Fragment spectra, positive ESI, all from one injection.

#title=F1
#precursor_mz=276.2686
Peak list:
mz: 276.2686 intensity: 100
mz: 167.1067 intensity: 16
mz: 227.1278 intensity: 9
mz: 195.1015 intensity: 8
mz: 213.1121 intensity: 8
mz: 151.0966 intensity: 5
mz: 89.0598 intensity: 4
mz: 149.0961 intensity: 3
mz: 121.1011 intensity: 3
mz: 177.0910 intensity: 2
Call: Best ion formula, uncertain: C19H34N+. This scan alone may not settle the call. Retention time: 8.3 min.

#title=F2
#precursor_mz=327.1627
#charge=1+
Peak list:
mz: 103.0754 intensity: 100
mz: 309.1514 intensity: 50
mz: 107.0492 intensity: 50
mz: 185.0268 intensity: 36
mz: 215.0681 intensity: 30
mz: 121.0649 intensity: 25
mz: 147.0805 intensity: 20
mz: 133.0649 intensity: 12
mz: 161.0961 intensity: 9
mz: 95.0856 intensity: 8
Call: Best ion formula, uncertain: C17H27O4S+. Estimated probability 0.76. Retention time: 8.4 min.
Peaks: 309.1514 C17H25O3S+ (H2O lost); 185.0268 C8H9O3S+; 161.0961 C11H13O+; 147.0805 C10H11O+; 133.0649 C9H9O+; 121.0649 C8H9O+; 107.0492 C7H7O+; 103.0754 C5H11O2+; 95.0856 C7H11+

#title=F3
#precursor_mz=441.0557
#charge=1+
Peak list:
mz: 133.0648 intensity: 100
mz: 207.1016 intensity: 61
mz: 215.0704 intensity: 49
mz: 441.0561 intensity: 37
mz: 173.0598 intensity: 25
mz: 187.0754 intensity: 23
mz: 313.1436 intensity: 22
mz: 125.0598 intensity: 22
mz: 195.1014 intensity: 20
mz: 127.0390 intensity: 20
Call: Reads as calcium adduct ion (CaC14H20NO11Na+). Estimated probability 0.51. Retention time: 8.6 min.

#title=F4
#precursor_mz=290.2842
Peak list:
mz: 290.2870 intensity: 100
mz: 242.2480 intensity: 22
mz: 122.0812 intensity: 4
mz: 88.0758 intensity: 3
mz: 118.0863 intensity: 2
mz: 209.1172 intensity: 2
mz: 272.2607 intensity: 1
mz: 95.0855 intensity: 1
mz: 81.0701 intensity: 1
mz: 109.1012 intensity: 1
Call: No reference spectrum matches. No formula scored well. Small ions: 88.0758 C4H10NO+. Retention time: 8.8 min.

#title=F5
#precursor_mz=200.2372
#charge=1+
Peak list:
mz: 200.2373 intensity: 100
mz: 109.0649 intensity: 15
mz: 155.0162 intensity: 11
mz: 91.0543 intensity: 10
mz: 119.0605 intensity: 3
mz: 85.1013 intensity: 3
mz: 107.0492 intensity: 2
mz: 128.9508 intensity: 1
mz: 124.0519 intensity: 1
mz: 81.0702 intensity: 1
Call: Best ion formula, uncertain: C13H30N+. Retention time: 9.0 min.

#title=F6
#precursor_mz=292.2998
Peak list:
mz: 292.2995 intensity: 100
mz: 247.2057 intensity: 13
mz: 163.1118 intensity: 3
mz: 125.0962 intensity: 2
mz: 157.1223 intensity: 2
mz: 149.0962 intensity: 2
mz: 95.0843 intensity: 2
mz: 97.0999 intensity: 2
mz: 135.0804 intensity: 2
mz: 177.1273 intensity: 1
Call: The ion is C20H38N+. This scan alone may not settle the call. Retention time: 9.2 min.

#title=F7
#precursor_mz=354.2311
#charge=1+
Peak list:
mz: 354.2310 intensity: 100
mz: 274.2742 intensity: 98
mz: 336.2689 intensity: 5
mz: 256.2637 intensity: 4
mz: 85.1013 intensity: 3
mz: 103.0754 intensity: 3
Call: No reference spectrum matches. Formula candidates: C16H36NO5S+ 0.37. Mass differences fit SO3 to 274.2742. Retention time: 9.2 min.

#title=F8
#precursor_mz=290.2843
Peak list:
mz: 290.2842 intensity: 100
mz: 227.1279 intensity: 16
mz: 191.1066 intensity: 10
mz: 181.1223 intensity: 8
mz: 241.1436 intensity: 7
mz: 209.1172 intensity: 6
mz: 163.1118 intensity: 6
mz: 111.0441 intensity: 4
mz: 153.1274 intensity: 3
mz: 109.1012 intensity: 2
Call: The ion is C20H36N+. This scan alone may not settle the call. Retention time: 9.2 min.

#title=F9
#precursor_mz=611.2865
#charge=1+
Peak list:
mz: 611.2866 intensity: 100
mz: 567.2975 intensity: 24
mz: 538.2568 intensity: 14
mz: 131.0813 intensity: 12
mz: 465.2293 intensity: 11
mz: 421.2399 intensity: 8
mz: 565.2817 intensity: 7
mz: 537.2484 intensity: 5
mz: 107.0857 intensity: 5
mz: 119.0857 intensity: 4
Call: Best ion formula, uncertain: C35H39N4O6+. Estimated probability 0.56. Retention time: 10.5 min.
Peaks: 611.2866 C35H39N4O6+ (precursor); 567.2975 C34H39N4O4+ (CO2 lost); 565.2817 C34H37N4O4+ (CH2O2 lost); 538.2568 C32H34N4O4+•; 537.2484 C32H33N4O4+ (C3H6O2 lost); 465.2293 C29H29N4O2+; 131.0813 C5H11N2O2+; 119.0857 C9H11+; 107.0857 C8H11+

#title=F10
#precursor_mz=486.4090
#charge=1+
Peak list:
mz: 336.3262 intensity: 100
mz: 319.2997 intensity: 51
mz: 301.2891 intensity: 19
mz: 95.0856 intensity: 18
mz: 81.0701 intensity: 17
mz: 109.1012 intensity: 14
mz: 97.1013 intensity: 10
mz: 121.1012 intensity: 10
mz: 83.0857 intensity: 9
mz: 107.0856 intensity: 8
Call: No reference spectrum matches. Formula candidates: C27H56N3O2S+ 0.17. Small ions: 121.1012 C9H13+, 109.1012 C8H13+, 107.0856 C8H11+, 97.1013 C7H13+, 95.0856 C7H11+, 83.0857 C6H11+, 81.0701 C6H9+. Retention time: 10.9 min.

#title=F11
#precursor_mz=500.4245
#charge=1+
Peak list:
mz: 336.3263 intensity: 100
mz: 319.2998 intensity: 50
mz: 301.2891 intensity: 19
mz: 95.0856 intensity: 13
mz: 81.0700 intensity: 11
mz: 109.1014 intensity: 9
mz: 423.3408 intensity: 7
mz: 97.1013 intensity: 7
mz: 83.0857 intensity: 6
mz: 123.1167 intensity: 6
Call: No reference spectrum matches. No formula scored well. Small ions: 123.1167 C9H15+, 109.1014 C8H13+, 97.1013 C7H13+, 95.0856 C7H11+, 83.0857 C6H11+, 81.0700 C6H9+. Retention time: 11.3 min.

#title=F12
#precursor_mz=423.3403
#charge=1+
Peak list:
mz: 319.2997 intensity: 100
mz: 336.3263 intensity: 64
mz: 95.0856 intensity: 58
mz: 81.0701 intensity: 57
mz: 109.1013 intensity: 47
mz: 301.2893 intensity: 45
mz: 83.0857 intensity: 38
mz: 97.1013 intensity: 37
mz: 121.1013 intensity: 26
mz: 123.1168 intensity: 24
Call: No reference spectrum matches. Formula candidates: C25H47N2OS+ 0.54. The first would be C25H46N2OS as [M+H]+. If C25H47N2OS+: fragments: 336.3263 C22H42NO+, 319.2997 C22H39O+, 301.2893 C22H37+, 123.1168 C9H15+, 121.1013 C9H13+, 109.1013 C8H13+, 97.1013 C7H13+, 95.0856 C7H11+, 83.0857 C6H11+, 81.0701 C6H9+. Retention time: 11.3 min.

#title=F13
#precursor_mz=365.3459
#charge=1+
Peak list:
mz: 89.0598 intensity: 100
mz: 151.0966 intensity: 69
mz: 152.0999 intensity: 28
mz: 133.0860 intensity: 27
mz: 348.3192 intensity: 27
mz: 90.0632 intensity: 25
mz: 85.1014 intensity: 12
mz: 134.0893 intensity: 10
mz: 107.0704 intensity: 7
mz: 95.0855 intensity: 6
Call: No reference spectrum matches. No formula scored well. Mass differences fit NH3 to 348.3192. Small ions: 151.0966 C6H15O4+, 133.0860 C6H13O3+, 107.0704 C4H11O3+, 95.0855 C7H11+, 89.0598 C4H9O2+, 85.1014 C6H13+. Retention time: 11.5 min.

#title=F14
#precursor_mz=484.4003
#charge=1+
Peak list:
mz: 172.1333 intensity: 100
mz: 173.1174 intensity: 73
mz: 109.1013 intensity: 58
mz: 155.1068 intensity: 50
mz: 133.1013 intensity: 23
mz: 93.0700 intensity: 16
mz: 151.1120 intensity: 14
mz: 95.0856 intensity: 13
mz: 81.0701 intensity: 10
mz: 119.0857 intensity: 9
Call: Ion C28H54NO5+, likely [M+H]+ of C28H53NO5; structure open. Estimated probability 0.72. Retention time: 11.5 min.
Peaks: 173.1174 C9H17O3+; 172.1333 C9H18NO2+; 155.1068 C9H15O2+; 151.1120 C10H15O+; 133.1013 C10H13+; 119.0857 C9H11+; 109.1013 C8H13+; 95.0856 C7H11+; 93.0700 C7H9+; 81.0701 C6H9+

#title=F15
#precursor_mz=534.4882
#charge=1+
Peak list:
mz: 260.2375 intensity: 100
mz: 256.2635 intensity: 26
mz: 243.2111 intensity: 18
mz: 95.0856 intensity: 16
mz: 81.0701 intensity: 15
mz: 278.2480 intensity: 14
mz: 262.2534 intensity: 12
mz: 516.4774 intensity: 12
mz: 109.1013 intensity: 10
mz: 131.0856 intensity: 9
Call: Tentatively the lipid Cer 34:3;O2 (C34H63NO3, [M+H]+). Estimated probability 0.63. Retention time: 12.1 min.
Peaks: 516.4774 C34H62NO2+ (H2O lost); 278.2480 C18H32NO+; 262.2534 C18H32N+; 260.2375 C18H30N+; 256.2635 C16H34NO+; 243.2111 C18H27+; 131.0856 C10H11+; 109.1013 C8H13+; 95.0856 C7H11+; 81.0701 C6H9+

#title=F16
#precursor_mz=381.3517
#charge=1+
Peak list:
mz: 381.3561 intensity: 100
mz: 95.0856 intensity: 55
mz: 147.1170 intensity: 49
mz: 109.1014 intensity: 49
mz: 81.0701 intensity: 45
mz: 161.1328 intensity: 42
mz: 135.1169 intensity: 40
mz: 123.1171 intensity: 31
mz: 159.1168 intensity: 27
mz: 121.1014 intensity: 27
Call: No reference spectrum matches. Formula candidates: C28H45+ 0.89. If C28H45+: fragment formulas: 161.1328 C12H17+, 159.1168 C12H15+, 147.1170 C11H15+, 135.1169 C10H15+, 123.1171 C9H15+, 121.1014 C9H13+, 109.1014 C8H13+, 95.0856 C7H11+, 81.0701 C6H9+. Retention time: 12.3 min.

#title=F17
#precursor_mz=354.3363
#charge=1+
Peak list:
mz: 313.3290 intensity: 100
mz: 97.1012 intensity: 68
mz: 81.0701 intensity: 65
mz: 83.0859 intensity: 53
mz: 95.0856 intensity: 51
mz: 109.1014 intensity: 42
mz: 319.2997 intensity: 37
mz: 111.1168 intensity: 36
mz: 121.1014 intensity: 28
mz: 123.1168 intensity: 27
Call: The ion is C22H44NO2+. Estimated probability 0.96. Retention time: 12.5 min.
Peaks: 319.2997 C22H39O+ (H2O + NH3 lost); 123.1168 C9H15+; 121.1014 C9H13+; 111.1168 C8H15+; 109.1014 C8H13+; 97.1012 C7H13+; 95.0856 C7H11+; 83.0859 C6H11+; 81.0701 C6H9+

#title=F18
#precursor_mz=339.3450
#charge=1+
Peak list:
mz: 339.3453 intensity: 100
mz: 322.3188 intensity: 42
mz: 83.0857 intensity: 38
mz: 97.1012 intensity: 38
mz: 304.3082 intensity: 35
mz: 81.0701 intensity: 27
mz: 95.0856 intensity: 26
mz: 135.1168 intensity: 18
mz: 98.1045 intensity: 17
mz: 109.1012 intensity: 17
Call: The ion is C22H44NO+. Class: Fatty Acyls. What was isolated is the M+1 isotope of that ion. Estimated probability 0.98. Retention time: 12.5 min.

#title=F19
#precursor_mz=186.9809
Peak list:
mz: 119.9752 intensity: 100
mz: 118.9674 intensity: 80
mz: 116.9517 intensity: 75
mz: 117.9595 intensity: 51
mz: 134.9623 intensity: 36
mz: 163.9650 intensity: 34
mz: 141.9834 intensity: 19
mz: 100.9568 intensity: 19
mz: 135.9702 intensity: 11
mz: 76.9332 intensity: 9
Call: Reads as inorganic or metal-containing ion. Estimated probability 0.80. Retention time: 12.7 min.

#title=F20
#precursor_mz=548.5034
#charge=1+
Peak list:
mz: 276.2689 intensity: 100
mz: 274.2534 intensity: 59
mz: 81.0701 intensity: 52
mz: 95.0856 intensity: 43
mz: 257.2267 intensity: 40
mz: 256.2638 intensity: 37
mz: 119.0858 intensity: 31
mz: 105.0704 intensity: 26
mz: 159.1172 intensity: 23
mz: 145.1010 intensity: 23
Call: Tentatively the lipid Cer 35:3;O2 (C35H65NO3, [M+H]+). Estimated probability 0.81. Retention time: 12.8 min.
Peaks: 276.2689 C19H34N+; 274.2534 C19H32N+; 257.2267 C19H29+; 256.2638 C16H34NO+; 159.1172 C12H15+; 145.1010 C11H13+; 119.0858 C9H11+; 105.0704 C8H9+; 95.0856 C7H11+; 81.0701 C6H9+

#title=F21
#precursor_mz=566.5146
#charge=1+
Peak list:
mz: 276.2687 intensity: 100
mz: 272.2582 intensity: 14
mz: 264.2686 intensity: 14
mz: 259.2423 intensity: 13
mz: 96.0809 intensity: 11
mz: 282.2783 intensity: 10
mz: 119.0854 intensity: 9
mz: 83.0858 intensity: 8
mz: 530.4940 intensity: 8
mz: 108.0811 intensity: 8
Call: Likely the lipid Cer 35:2;O3 (C35H67NO4, [M+H]+). Estimated probability 0.74. Retention time: 12.8 min.
Peaks: 530.4940 C35H64NO2+ (2 H2O lost); 282.2783 C18H36NO+; 276.2687 C19H34N+; 272.2582 C16H34NO2+; 264.2686 C18H34N+; 259.2423 C19H31+; 119.0854 C9H11+; 108.0811 C7H10N+; 96.0809 C6H10N+; 83.0858 C6H11+

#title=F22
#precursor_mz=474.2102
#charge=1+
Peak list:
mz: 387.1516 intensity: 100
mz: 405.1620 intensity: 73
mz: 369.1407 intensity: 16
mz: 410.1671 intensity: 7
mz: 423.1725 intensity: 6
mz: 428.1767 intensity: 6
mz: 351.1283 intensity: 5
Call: Best ion formula, uncertain: C20H37KNO9+. Another ion of the same compound would help confirm this. Some main peaks are unassigned, so the spectrum may be mixed. Retention time: 13.2 min.

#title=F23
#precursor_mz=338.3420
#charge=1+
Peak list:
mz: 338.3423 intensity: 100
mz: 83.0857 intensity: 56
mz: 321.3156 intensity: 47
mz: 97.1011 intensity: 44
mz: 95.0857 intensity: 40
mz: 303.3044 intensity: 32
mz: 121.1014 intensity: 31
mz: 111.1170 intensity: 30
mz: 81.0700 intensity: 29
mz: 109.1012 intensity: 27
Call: Ion C22H44NO+, likely [M+H]+ of C22H43NO; structure open. Estimated probability 0.95. Retention time: 13.3 min.
Peaks: 338.3423 C22H44NO+ (precursor); 321.3156 C22H41O+ (NH3 lost); 303.3044 C22H39+ (H2O + NH3 lost); 121.1014 C9H13+; 111.1170 C8H15+; 109.1012 C8H13+; 97.1011 C7H13+; 95.0857 C7H11+; 83.0857 C6H11+; 81.0700 C6H9+

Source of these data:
Source given for the study: environmental samples
Acquired on: Q Exactive
Preparation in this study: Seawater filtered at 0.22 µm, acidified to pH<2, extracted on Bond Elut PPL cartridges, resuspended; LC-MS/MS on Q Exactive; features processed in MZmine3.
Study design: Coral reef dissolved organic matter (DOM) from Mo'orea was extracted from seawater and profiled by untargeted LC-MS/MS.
Material: seawater DOM (PPL extract)
Setting: coral reef, Mo'orea
Method: Q Exactive LC-MS/MS, PPL extract
Dataset: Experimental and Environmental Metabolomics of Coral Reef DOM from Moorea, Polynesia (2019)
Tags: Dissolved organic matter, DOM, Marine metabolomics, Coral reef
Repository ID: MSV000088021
